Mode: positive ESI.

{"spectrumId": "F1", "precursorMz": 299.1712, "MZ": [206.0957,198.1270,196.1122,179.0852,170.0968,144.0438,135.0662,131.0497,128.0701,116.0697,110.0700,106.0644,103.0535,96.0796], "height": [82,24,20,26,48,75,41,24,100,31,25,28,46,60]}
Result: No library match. Candidate ion formulas, none certain: C18H23N2O2+ (96% of fragment height). Low-mass fragments fit 116.0697 C5H10NO2+. RT = 269 s

{"spectrumId": "F2", "precursorMz": 552.2723, "MZ": [552.2760,312.1930,249.0995,227.1143,213.1226,213.0866,199.1083,197.1273,181.0972,146.0280,129.1014,120.0815,116.0695,110.0707], "height": [24,24,19,32,57,23,20,22,20,28,18,18,45,100], "ion": ["C24H38N7O8+ precursor","","","","C10H17N2O3+","","","C10H17N2O2+","C9H13N2O2+","","C6H13N2O+","","C5H10NO2+","C5H8N3+"]}
Result: Likely formula C24H37N7O8 ([M+H]+, ion C24H38N7O8+). A better scan would help confirm this. RT = 205 s

{"spectrumId": "F3", "precursorMz": 583.2356, "MZ": [583.2387,454.1977,344.1844,280.1535,279.1492,227.1137,213.1230,201.1237,198.0911,156.0757,155.0802,129.1011,116.0700,110.0703], "height": [100,13,9,12,88,10,10,37,18,8,9,10,87,16], "ion": ["C24H40N4NaO9S+ precursor","","","","","","","","","","C7H11N2O2+","C6H13N2O+","C5H10NO2+","C5H8N3+"]}
Result: Ion formula probably C24H40N4NaO9S+. Another ion of the same compound would help confirm this. RT = 220 s

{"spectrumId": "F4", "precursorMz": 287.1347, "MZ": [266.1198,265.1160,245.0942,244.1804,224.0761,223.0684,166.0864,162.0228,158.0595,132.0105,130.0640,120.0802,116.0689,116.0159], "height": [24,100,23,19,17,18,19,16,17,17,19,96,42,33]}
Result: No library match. No formula scored well. Low-mass fragments fit 116.0689 C5H10NO2+. RT = 275 s

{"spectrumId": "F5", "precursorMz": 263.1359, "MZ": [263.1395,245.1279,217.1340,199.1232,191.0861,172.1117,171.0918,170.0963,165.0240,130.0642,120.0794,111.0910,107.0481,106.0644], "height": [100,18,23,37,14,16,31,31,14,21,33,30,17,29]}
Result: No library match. Candidate ion formulas, none certain: C14H19N2O3+ (91% of fragment height). Under C14H19N2O3+: main product ions: 245.1279 C14H17N2O2+, 217.1340 C13H17N2O+, 199.1232 C13H15N2+, 172.1117 C12H14N+, 171.0918 C11H11N2+, 170.0963 C12H12N+, 130.0642 C9H8N+, 111.0910 C6H11N2+, 107.0481 C7H7O+, 106.0644 C7H8N+. RT = 192 s

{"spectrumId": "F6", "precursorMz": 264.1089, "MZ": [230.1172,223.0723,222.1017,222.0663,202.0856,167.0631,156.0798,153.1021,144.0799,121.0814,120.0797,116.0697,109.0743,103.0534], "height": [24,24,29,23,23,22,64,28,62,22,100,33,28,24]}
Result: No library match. No formula scored well. Low-mass fragments fit 116.0697 C5H10NO2+. RT = 280 s

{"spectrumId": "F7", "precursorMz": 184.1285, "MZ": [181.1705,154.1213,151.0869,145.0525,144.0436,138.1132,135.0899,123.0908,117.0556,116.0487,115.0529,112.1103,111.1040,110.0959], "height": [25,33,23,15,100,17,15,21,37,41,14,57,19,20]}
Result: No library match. No formula scored well. Low-mass fragments fit 112.1103 C7H14N+. RT = 296 s

{"spectrumId": "F8", "precursorMz": 325.1507, "MZ": [325.1552,308.1032,282.1690,282.1234,281.1648,280.1527,279.1491,262.0979,253.1331,251.1544,236.1180,210.1271,209.1190,116.0700], "height": [100,30,8,17,42,11,54,28,8,37,13,10,14,19], "ion": ["C19H21N2O3+ precursor","","","","C18H21N2O+ (loss of CO2)","","C18H19N2O+ (loss of CH2O2)","","C16H17N2O+ (loss of C3H4O2)","C17H19N2+ (loss of C2H2O3)","","C15H16N+","","C5H10NO2+"]}
Result: Ion formula probably C19H21N2O3+. RT = 212 s

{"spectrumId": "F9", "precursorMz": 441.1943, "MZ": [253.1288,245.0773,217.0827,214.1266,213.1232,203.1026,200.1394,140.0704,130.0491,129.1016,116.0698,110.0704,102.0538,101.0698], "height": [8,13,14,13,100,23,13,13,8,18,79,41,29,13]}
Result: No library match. No formula scored well. Low-mass fragments fit 116.0698 C5H10NO2+, 102.0538 C4H8NO2+, 101.0698 C4H9N2O+. RT = 243 s

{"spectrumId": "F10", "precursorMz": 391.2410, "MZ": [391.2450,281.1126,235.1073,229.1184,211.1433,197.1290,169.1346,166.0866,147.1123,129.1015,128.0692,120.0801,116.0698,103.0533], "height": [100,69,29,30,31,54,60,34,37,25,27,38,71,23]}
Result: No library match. No formula scored well. Low-mass fragments fit 169.1346 C9H17N2O+, 116.0698 C5H10NO2+. RT = 258 s

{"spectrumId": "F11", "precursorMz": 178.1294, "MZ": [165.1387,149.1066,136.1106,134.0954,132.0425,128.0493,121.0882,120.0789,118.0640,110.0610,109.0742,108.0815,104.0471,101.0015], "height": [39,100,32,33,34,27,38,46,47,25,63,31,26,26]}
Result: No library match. No formula scored well. RT = 143 s

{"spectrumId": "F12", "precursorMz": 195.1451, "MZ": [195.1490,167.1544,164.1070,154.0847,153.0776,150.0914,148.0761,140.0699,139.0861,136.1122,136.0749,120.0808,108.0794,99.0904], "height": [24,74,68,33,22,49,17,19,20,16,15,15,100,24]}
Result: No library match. No formula scored well. Low-mass fragments fit 99.0904 C5H11N2+. RT = 204 s

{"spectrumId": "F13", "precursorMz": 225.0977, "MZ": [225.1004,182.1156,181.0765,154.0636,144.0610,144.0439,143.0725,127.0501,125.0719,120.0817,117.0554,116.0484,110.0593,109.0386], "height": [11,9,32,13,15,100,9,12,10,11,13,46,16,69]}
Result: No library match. Candidate ion formulas, none certain: C9H13N4O3+ (63% of fragment height). Low-mass fragments fit 125.0719 C6H9N2O+. RT = 238 s

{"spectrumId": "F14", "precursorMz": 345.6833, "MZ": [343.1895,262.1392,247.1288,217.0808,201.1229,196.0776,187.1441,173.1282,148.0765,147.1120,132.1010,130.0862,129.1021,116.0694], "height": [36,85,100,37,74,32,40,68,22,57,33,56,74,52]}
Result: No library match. No formula scored well. Low-mass fragments fit 116.0694 C5H10NO2+. RT = 131 s

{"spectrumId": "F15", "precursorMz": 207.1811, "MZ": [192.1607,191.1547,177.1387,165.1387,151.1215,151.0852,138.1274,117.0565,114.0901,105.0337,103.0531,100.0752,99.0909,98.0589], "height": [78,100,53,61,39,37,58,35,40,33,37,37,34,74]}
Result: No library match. No formula scored well. Low-mass fragments fit 99.0909 C5H11N2+. RT = 307 s

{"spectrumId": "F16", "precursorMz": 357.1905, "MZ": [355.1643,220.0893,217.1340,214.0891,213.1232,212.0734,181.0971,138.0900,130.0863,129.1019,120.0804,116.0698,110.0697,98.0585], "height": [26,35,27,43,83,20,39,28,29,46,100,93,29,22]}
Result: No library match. No formula scored well. Low-mass fragments fit 116.0698 C5H10NO2+. RT = 206 s

{"spectrumId": "F17", "precursorMz": 527.2077, "MZ": [429.2354,352.1733,351.1699,312.1572,266.1489,229.1195,213.1227,201.1232,196.1331,173.1276,129.1005,116.0697,110.0701,102.0532], "height": [20,36,100,22,16,33,97,81,16,22,32,78,47,18], "ion": ["C19H33N4O7+ (loss of H3PO4)","","","","","","","","C11H18NO2+","C8H17N2O2+","C6H13N2O+","C5H10NO2+","C5H8N3+","C4H8NO2+"]}
Result: Likely formula C19H35N4O11P ([M+H]+, ion C19H36N4O11P+). A better scan would help confirm this. RT = 221 s

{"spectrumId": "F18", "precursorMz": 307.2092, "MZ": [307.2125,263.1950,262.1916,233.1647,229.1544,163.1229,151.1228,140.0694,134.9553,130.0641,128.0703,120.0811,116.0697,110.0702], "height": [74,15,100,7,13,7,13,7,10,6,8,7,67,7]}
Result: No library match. Candidate ion formulas, none certain: C16H27N4O2+ (92% of fragment height). Low-mass fragments fit 151.1228 C9H15N2+, 116.0697 C5H10NO2+. RT = 121 s

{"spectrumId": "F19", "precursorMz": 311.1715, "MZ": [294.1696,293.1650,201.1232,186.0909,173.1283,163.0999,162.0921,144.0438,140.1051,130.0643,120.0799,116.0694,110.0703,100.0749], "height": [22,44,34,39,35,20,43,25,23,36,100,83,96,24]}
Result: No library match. Candidate ion formulas, none certain: C19H23N2O2+ (91% of fragment height). Low-mass fragments fit 116.0694 C5H10NO2+. RT = 323 s

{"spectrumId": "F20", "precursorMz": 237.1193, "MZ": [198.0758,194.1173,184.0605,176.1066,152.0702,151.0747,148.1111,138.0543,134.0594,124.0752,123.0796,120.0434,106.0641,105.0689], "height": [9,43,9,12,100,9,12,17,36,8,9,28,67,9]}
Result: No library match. Candidate ion formulas, none certain: C12H17N2O3+ (94% of fragment height). RT = 254 s

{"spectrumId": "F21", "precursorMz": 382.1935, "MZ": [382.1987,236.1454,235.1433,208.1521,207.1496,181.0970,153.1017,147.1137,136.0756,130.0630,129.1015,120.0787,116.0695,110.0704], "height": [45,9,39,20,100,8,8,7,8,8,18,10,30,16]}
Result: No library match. Candidate ion formulas, none certain: C18H28N3O6+ (93% of fragment height). Low-mass fragments fit 116.0695 C5H10NO2+. RT = 205 s

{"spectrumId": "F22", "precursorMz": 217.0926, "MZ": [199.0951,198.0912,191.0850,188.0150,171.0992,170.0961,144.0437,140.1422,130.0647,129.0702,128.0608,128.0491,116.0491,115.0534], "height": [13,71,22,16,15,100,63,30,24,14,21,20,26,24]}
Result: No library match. No formula scored well. RT = 308 s

{"spectrumId": "F23", "precursorMz": 401.2007, "MZ": [307.1133,258.1441,213.1230,208.0982,173.0560,158.1176,145.0598,140.1056,130.0851,129.1013,128.0700,116.0699,110.0702,102.0538], "height": [8,13,11,10,9,23,20,9,7,18,10,100,21,8], "ion": ["","C11H20N3O4+","C10H17N2O3+","","C6H9N2O4+","C8H16NO2+","C5H9N2O3+","C8H14NO+","C6H12NO2+","C6H13N2O+","C6H10NO2+","C5H10NO2+","C5H8N3+","C4H8NO2+"]}
Result: Likely formula C17H28N4O7 ([M+H]+, ion C17H29N4O7+). RT = 238 s

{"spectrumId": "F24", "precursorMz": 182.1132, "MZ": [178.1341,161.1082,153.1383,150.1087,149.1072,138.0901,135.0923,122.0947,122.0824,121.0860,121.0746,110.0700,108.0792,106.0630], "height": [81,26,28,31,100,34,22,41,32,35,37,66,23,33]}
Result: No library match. No formula scored well. RT = 125 s

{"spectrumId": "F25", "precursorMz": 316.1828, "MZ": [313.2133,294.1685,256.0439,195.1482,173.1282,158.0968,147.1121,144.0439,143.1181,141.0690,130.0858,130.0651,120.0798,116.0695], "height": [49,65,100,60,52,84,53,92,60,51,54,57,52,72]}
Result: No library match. No formula scored well. Low-mass fragments fit 116.0695 C5H10NO2+. RT = 318 s

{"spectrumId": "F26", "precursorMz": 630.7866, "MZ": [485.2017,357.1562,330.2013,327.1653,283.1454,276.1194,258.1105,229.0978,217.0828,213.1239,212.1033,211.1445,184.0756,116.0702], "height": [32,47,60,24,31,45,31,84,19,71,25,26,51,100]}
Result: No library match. No formula scored well. Low-mass fragments fit 116.0702 C5H10NO2+. RT = 317 s

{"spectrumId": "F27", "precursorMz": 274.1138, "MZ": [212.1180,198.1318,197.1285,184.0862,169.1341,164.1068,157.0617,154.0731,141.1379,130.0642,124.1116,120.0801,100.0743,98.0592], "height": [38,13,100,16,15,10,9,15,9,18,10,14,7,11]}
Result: Ion formula probably C14H16N3O3+. A better scan would help confirm this. Much of the strong signal is not assigned to this ion. RT = 163 s

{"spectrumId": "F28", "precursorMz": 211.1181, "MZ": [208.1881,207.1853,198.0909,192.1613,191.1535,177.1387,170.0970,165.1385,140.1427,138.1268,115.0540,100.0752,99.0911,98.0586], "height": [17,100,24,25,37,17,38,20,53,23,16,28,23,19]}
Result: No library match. No formula scored well. Low-mass fragments fit 140.1427 C9H18N+, 99.0911 C5H11N2+. RT = 305 s

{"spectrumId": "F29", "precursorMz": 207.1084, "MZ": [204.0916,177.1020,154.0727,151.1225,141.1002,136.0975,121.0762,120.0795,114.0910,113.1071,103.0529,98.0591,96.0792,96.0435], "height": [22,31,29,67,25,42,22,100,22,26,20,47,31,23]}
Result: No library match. No formula scored well. Low-mass fragments fit 113.1071 C6H13N2+. RT = 138 s

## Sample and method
Species: Photorhabdus or Xenorhabdus
MS platform: impact
Study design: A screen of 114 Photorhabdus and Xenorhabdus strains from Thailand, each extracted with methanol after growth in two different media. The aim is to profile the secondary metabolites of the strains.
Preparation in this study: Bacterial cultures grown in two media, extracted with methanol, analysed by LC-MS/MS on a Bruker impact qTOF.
Material: bacterial culture extract
Method: Bruker impact qTOF LC-MS/MS
Extract: methanol
Data set: PhotoXeno Thai screen
